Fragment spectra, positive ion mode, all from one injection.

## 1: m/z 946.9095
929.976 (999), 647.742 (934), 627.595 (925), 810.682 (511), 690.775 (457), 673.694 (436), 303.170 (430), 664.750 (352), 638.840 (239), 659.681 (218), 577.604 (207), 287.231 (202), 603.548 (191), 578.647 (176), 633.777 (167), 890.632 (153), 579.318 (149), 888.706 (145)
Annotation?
Best ion formula, uncertain: C61H120NO5+. A better scan would help confirm this. tR 74.2 min.

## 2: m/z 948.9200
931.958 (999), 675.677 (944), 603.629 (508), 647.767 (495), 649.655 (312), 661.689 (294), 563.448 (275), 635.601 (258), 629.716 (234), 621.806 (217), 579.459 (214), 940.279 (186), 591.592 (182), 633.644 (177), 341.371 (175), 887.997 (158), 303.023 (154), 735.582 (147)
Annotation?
Best ion formula, uncertain: C61H120NO5+. The selected precursor is its M+2 isotope peak. tR 74.2 min.

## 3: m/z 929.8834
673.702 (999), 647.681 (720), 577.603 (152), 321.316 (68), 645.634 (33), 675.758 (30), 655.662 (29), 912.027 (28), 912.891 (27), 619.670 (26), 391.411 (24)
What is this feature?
Best ion formula, uncertain: C61H117O5+. A better scan would help confirm this. tR 74.4 min.

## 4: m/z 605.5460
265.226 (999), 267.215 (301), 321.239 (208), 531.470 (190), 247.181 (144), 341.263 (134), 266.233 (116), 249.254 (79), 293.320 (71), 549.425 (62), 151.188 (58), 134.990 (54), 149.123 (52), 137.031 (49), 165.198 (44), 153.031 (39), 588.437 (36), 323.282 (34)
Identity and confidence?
Best ion formula, uncertain: C39H73O4+. A better scan would help confirm this. tR 74.4 min.

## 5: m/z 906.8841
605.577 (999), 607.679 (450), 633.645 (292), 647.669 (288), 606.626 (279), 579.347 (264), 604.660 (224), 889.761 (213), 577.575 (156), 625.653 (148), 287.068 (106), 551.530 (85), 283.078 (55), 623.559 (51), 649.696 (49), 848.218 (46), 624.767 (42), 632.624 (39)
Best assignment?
Best ion formula, uncertain: C58H116NO5+. tR 74.4 min.
Peak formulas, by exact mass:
m/z 605.577 C40H77O3+
m/z 623.559 C39H75O5+
m/z 633.645 C43H85O2+
m/z 647.669 C44H87O2+

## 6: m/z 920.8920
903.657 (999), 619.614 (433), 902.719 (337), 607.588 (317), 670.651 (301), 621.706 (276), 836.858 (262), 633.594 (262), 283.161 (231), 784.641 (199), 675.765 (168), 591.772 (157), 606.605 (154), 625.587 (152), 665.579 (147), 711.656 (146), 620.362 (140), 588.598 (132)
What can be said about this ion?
Best ion formula, uncertain: C59H118NO5+. A better scan would help confirm this. tR 74.6 min.

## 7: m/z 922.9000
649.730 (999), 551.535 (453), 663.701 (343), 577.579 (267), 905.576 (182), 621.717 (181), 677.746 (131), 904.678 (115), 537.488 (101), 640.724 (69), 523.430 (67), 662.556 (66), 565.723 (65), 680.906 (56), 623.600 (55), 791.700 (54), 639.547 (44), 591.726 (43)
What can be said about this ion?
Best ion formula, uncertain: C59H118NO5+. The selected precursor is its M+2 isotope peak. tR 74.6 min.

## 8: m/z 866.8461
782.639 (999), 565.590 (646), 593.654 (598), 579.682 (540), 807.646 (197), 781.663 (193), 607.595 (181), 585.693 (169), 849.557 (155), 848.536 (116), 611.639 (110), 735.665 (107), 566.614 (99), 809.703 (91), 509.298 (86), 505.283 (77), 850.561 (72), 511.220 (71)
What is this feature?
Best ion formula, uncertain: C55H112NO5+. A better scan would help confirm this. tR 74.7 min.

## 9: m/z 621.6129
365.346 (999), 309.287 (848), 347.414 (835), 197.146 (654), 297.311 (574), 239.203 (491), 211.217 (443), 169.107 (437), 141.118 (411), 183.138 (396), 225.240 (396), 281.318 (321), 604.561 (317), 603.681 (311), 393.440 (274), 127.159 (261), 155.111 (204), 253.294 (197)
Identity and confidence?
Formula: undetermined. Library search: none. tR 74.8 min.

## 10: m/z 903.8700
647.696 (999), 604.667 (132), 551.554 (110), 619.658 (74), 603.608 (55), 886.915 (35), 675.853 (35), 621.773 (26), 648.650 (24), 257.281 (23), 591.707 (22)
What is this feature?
Best ion formula, uncertain: C59H115O5+. Another ion of the same compound would help confirm this. tR 74.8 min.
Peak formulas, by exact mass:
m/z 603.608 C41H79O2+
m/z 647.696 C45H91O+

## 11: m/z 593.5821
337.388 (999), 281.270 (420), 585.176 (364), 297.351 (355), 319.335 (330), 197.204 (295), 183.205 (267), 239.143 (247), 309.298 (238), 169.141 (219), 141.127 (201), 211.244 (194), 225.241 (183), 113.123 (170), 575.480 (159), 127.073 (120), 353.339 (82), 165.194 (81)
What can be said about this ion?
Best ion formula, uncertain: C39H77O3+. A better scan would help confirm this. Some main peaks are unassigned, so the spectrum may be mixed. tR 74.9 min.

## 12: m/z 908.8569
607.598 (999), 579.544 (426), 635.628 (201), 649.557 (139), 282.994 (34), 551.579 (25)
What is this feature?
Best ion formula, uncertain: C57H114NO6+. tR 74.9 min.
Peak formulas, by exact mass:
m/z 607.598 C40H79O3+
m/z 635.628 C42H83O3+

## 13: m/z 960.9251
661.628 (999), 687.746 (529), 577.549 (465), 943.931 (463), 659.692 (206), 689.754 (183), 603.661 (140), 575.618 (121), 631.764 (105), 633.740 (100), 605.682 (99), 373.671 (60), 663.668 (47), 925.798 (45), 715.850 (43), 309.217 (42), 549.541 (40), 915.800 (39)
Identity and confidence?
Best ion formula, uncertain: C62H122NO5+. A better scan would help confirm this. tR 75.0 min.
Structure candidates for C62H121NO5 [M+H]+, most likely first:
CCCCCCCCC=CCCCCCCCC(=O)OCCCCCCCCCCCCCCCCCCCCCCCCCCCCC(=O)NC(CO)C(O)CCCCCCCCCCCC 5%
CCCCCCCCC=CCCCCCCCC(=O)OCCCCCCCCCCCCCCCCCCCCCCCCC(=O)NC(CO)C(O)CCCCCCCCCCCCCCCC 5%
CCCCCCCCC=CCCCCCCCC(=O)OCCCCCCCCCCCCCC(=O)NC(CO)C(O)CCCCCCCCCCCCCCCCCCCCCCCCCCC 4%
CCCCCCCCC=CCCCCCCCC(=O)OCCCCCCCCCCCCCCCCCCCCCCCCCCCCCC(=O)NC(CO)C(O)CCCCCCCCCCC 4%
CCCCCCCCC=CCCCCCCCC(=O)OCCCCCCCCCCCCCCCCC(=O)NC(CO)C(O)CCCCCCCCCCCCCCCCCCCCCCCC 3%
other 79%
Peak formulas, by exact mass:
m/z 309.217 C22H29O+
m/z 577.549 C38H73O3+
m/z 663.668 C44H87O3+
m/z 689.754 C48H97O+

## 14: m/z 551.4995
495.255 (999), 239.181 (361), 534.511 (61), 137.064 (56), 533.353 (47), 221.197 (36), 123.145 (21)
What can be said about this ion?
Best ion formula, uncertain: C35H67O4+. A better scan would help confirm this. tR 75.0 min.

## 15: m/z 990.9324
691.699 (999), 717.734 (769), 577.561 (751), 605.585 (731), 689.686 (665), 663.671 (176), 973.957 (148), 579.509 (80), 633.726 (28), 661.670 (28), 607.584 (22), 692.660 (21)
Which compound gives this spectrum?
Best ion formula, uncertain: C63H124NO6+. Likely class: Glycerolipids. A better scan would help confirm this. tR 75.1 min.
Peak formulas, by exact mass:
m/z 605.585 C40H77O3+
m/z 691.699 C46H91O3+

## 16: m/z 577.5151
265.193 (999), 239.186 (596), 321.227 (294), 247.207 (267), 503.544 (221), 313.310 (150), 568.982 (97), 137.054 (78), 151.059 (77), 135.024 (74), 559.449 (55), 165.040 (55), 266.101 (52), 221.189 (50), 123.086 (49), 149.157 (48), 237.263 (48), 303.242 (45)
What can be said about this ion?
Best ion formula, uncertain: C37H69O4+. A better scan would help confirm this. tR 75.1 min.
Peak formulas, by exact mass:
m/z 221.189 C15H25O+
m/z 247.207 C17H27O+
m/z 265.193 C20H25+
m/z 313.310 C20H41O2+

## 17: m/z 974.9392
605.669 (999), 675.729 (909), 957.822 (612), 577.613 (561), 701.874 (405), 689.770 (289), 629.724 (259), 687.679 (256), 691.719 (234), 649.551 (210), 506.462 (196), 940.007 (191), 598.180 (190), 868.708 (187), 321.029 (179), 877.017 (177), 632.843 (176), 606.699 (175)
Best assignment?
Best ion formula, uncertain: C63H124NO5+. A better scan would help confirm this. tR 75.2 min.

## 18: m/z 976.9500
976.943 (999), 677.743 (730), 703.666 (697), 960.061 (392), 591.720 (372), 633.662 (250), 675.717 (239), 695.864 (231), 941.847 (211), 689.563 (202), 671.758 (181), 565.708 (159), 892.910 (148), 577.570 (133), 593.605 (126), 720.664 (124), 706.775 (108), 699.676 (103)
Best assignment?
Best ion formula, uncertain: C63H124NO5+. The selected precursor is its M+2 isotope peak. tR 75.4 min.

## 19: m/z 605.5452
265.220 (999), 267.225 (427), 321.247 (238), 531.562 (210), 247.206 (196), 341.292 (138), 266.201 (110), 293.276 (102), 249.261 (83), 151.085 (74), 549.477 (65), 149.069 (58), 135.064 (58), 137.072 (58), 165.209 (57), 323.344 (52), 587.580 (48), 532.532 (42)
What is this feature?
Best ion formula, uncertain: C39H73O4+. A better scan would help confirm this. tR 75.4 min.

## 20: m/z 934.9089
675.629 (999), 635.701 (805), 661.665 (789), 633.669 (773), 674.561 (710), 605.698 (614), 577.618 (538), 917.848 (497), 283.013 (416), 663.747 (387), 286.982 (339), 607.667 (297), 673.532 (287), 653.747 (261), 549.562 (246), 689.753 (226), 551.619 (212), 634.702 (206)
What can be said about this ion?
Best ion formula, uncertain: C60H120NO5+. A better scan would help confirm this. tR 75.5 min.
Peak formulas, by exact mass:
m/z 549.562 C37H73O2+
m/z 577.618 C40H81O+
m/z 605.698 C43H89+
m/z 607.667 C42H87O+
m/z 635.701 C44H91O+
m/z 689.753 C48H97O+

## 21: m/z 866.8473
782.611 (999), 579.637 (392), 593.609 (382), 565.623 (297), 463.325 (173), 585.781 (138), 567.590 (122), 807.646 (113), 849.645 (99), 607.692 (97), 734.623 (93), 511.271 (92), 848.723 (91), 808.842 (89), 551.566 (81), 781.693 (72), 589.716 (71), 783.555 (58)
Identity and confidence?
Best ion formula, uncertain: C55H112NO5+. A better scan would help confirm this. tR 75.6 min.

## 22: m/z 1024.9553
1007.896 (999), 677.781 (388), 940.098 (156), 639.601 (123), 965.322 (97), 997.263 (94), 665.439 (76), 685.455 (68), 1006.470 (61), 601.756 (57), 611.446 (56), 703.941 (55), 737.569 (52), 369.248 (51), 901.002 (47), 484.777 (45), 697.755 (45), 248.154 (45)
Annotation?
Best ion formula, uncertain: C67H126NO5+. A better scan would help confirm this. tR 75.6 min.

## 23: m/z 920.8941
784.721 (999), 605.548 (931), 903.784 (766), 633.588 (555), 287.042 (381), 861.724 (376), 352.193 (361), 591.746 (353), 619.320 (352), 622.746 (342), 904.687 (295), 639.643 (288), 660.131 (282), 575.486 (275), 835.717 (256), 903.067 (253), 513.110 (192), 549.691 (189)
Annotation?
Best ion formula, uncertain: C59H118NO5+. A better scan would help confirm this. Some main peaks are unassigned, so the spectrum may be mixed. tR 75.7 min.

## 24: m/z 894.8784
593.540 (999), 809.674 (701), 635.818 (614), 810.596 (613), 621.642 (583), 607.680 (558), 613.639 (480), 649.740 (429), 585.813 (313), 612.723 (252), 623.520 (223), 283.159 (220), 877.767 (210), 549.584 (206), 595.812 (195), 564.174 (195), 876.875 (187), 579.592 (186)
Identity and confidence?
Best ion formula, uncertain: C57H116NO5+. A better scan would help confirm this. tR 75.7 min.

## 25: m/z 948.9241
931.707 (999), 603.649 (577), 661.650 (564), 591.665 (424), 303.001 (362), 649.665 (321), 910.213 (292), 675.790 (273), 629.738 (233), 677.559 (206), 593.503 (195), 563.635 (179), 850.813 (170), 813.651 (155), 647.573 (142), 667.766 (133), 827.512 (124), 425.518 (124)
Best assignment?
Best ion formula, uncertain: C61H122NO5+. A better scan would help confirm this. tR 75.7 min.

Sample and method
Species: Homo sapiens
Instrument: LTQ Orbitrap Velos
Preparation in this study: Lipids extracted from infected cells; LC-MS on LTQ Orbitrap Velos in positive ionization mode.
Time: 36 h post-infection
Material: cells
Method: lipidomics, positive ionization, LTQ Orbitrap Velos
Strain: 2B4
Treatment: icSARS-CoV delta ORF6 mutant infection
Dose: MOI 5
Data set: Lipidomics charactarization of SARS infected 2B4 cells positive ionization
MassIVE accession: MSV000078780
